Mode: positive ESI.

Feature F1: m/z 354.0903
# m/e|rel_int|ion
65.039|2.3|C5H5+
79.018|1.1|
81.033|0.9|
109.028|11.8|C6H5O2+
169.088|30.5|C12H11N+•
170.095|4.0|
175.006|9.1|
181.075|2.4|C12H9N2+
182.084|2.7|
185.001|25.2|C6H5N2O3S+
186.005|1.1|
193.017|2.1|
354.090|100.0|precursor
[M+H]+ of C18H15N3O3S; a weak lead is 3-[(4-anilinophenyl)diazenyl]benzene-1-sulfonic acid, O=S(=O)(O)c1cccc(N=Nc2ccc(Nc3ccccc3)cc2)c1 or something close to it. (p = 0.51). RT 304 s.
Ranked candidates for C18H15N3O3S [M+H]+: 3-[(4-anilinophenyl)diazenyl]benzene-1-sulfonic acid, O=S(=O)(O)c1cccc(N=Nc2ccc(Nc3ccccc3)cc2)c1 (0.34) | 4-[(4-anilinophenyl)diazenyl]benzenesulfonic acid, O=S(=O)(O)c1ccc(N=Nc2ccc(Nc3ccccc3)cc2)cc1 (0.34) | not listed (0.32)

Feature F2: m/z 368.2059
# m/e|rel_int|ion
81.070|11.4|C6H9+
95.085|17.1|C7H11+
107.085|9.0|C8H11+
109.101|9.3|C8H13+
130.050|89.1|C5H8NO3+
147.117|9.3|C11H15+
262.180|51.2|C16H24NO2+
272.164|15.2|C17H22NO2+
280.191|21.3|C16H26NO3+
290.175|29.3|C17H24NO3+
308.185|100.0|C17H26NO4+
309.188|10.1|
326.196|12.7|C17H28NO5+
368.207|30.1|precursor
Tentative composition C19H30NO6+. (p = 0.74). RT 309 s.

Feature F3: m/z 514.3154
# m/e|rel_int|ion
59.049|1.8|
89.060|2.2|
95.085|1.6|
99.044|1.7|
125.096|2.2|C8H13O+
394.274|29.8|C26H36NO2+
395.278|4.7|
454.295|52.8|C28H40NO4+
455.298|8.9|
514.316|100.0|precursor
Likely formula C30H43NO6 ([M+H]+, ion C30H44NO6+). (p = 0.80). RT 312 s.

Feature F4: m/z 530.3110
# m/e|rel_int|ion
58.065|24.2|C3H8N+
81.070|3.9|C6H9+
83.086|6.9|C6H11+
123.117|8.8|C9H15+
140.143|19.3|C9H18N+
188.143|4.8|C13H18N+
248.164|4.4|C15H22NO2+
288.159|7.0|C17H22NO3+
342.264|7.0|C19H36NO4+
410.269|23.6|C26H36NO3+
470.290|55.1|C28H40NO5+
471.293|8.4|
482.384|6.2|
530.310|100.0|precursor
Tentative composition C30H44NO7+. (p = 0.82). RT 314 s.

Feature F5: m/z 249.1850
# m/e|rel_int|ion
59.048|7.8|C3H7O+
133.101|9.2|C10H13+
147.117|7.6|C11H15+
161.096|29.3|C11H13O+
175.112|7.4|C12H15O+
185.132|16.7|C14H17+
189.128|10.1|C13H17O+
189.163|8.7|C14H21+
191.143|7.8|C13H19O+
213.163|6.5|C16H21+
231.140|12.9|
231.174|100.0|C16H23O+
232.178|8.8|
249.185|94.0|precursor
Likely formula C16H24O2 ([M+H]+, ion C16H25O2+). (p = 0.82). RT 315 s.

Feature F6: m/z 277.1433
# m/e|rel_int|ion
55.055|16.0|C4H7+
69.070|6.1|C5H9+
81.070|6.3|C6H9+
93.070|6.0|C7H9+
95.085|8.0|C7H11+
107.086|7.5|C8H11+
121.101|11.5|C9H13+
123.080|5.5|C8H11O+
125.096|9.8|C8H13O+
135.117|5.5|C10H15+
149.023|100.0|C8H5O3+
177.164|12.5|C13H21+
259.133|11.6|C16H19O3+
277.144|10.0|precursor
Likely formula C16H20O4 ([M+H]+, ion C16H21O4+). Class: Benzene and substituted derivatives. This scan alone may not settle the call. (p = 0.75). RT 322 s.

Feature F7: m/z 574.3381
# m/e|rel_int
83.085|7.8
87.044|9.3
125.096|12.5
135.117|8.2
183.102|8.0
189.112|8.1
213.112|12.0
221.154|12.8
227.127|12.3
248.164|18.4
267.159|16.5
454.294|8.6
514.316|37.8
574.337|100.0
Precursor loses C2H4O2 to 514.316. Ranked ion formulas (unconfirmed): C32H48NO8+ (96% of fragment height). Assuming C32H48NO8+: assigned ions: 514.316 C30H44NO6+, 454.294 C28H40NO4+, 267.159 C15H23O4+, 248.164 C15H22NO2+, 227.127 C12H19O4+, 221.154 C14H21O2+, 213.112 C11H17O4+, 189.112 C9H17O4+, 183.102 C10H15O3+, 135.117 C10H15+, 125.096 C8H13O+, 87.044 C4H7O2+, 83.085 C6H11+. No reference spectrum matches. RT 322 s.

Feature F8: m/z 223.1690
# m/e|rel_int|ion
71.049|8.4|C4H7O+
81.070|11.5|C6H9+
93.070|9.1|C7H9+
95.085|15.1|C7H11+
107.085|11.7|C8H11+
121.101|17.6|C9H13+
145.101|8.6|C11H13+
147.117|13.8|C11H15+
149.023|31.5|
165.127|13.3|C11H17O+
177.164|15.5|C13H21+
205.122|9.2|
205.159|20.0|C14H21O+
223.169|100.0|precursor
The ion is C14H23O2+. (p = 1.00). RT 323 s.

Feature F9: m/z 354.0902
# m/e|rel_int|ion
81.070|4.0|C6H9+
93.070|4.0|C7H9+
95.086|4.6|
99.044|6.5|C5H7O2+
100.076|9.2|
107.086|3.8|C8H11+
109.028|10.2|C6H5O2+
109.101|3.8|
155.143|9.7|
169.089|28.5|C12H11N+•
170.095|3.7|C12H12N+
175.006|7.8|
185.002|23.5|C6H5N2O3S+
354.091|100.0|precursor
Likely formula C18H15N3O3S ([M+H]+, ion C18H16N3O3S+). (p = 0.75). RT 325 s.
Ranked candidates for C18H15N3O3S [M+H]+: 4-[(4-anilinophenyl)diazenyl]benzenesulfonic acid, O=S(=O)(O)c1ccc(N=Nc2ccc(Nc3ccccc3)cc2)cc1 (0.13) | 3-[(4-anilinophenyl)diazenyl]benzene-1-sulfonic acid, O=S(=O)(O)c1cccc(N=Nc2ccc(Nc3ccccc3)cc2)c1 (0.12) | not listed (0.75)

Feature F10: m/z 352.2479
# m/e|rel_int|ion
81.069|4.8|
93.069|3.4|
95.084|5.1|
107.084|5.6|
109.100|3.2|
112.074|3.8|
121.101|3.8|
167.107|3.8|
190.159|15.5|C13H20N+
222.149|6.0|C13H20NO2+
292.227|100.0|C18H30NO2+
293.231|10.5|
352.249|59.6|precursor
Likely formula C20H33NO4 ([M+H]+, ion C20H34NO4+). (p = 0.76). RT 330 s.

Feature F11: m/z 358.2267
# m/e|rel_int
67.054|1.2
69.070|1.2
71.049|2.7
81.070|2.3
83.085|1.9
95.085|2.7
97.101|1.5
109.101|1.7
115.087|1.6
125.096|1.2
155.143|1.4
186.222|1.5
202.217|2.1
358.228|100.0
Low-mass fragments fit 155.143 C10H19O+, 125.096 C8H13O+, 115.087 C5H11N2O+, 109.101 C8H13+, 97.101 C7H13+, 95.085 C7H11+, 83.085 C6H11+, 81.070 C6H9+, 71.049 C4H7O+, 69.070 C5H9+, 67.054 C5H7+. Formula: undetermined. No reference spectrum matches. RT 331 s.

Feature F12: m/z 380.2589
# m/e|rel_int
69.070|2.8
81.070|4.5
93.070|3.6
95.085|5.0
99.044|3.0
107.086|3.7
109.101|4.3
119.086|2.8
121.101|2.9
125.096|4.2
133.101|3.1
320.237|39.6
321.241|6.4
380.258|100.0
Precursor loses C2H4O2 to 320.237. Low-mass fragments fit 133.101 C10H13+, 125.096 C8H13O+, 121.101 C9H13+, 119.086 C9H11+, 109.101 C8H13+, 107.086 C8H11+, 99.044 C5H7O2+, 95.085 C7H11+, 93.070 C7H9+, 81.070 C6H9+, 69.070 C5H9+. Ranked ion formulas (unconfirmed): C25H34NO2+ (86% of fragment height). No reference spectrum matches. RT 332 s.

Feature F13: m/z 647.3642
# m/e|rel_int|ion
59.049|24.8|C3H7O+
89.060|49.6|C4H9O2+
97.101|40.0|C7H13+
107.086|21.7|C8H11+
125.096|53.1|C8H13O+
133.086|22.6|C6H13O3+
133.101|35.4|C10H13+
151.112|26.0|C10H15O+
189.112|53.0|C9H17O4+
227.128|100.0|C12H19O4+
253.143|22.2|C14H21O4+
415.233|21.6|C21H35O8+
441.250|27.2|
453.336|41.1|C30H45O3+
Tentative composition C32H55O13+. (p = 0.59). RT 337 s.

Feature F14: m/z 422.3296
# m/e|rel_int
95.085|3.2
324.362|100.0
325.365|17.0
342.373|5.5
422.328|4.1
Ranked ion formulas (unconfirmed): C22H48NO4S+ (89% of fragment height). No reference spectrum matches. RT 337 s.

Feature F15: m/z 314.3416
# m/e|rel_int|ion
55.055|4.7|C4H7+
57.070|2.9|C4H9+
69.070|7.7|C5H9+
81.070|4.1|C6H9+
83.085|15.6|C6H11+
95.085|4.3|C7H11+
97.101|6.5|C7H13+
105.033|3.3|
109.101|3.5|C8H13+
115.087|2.7|
149.060|25.3|
158.190|22.1|C10H24N+
254.248|3.8|
314.341|100.0|precursor
Tentative composition C20H44NO+. This scan alone may not settle the call. (p = 0.85). RT 340 s.

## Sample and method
Source given for the study: built environment
Acquired on: Q Exactive
Study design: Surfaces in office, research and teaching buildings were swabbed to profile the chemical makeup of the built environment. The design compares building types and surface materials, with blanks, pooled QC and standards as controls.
Run details: method: C18 positive ESI Q Exactive Plus; setting: teaching building; material: wood surface swab; extract: 50% ethanol; surface location: Male Statue
Study: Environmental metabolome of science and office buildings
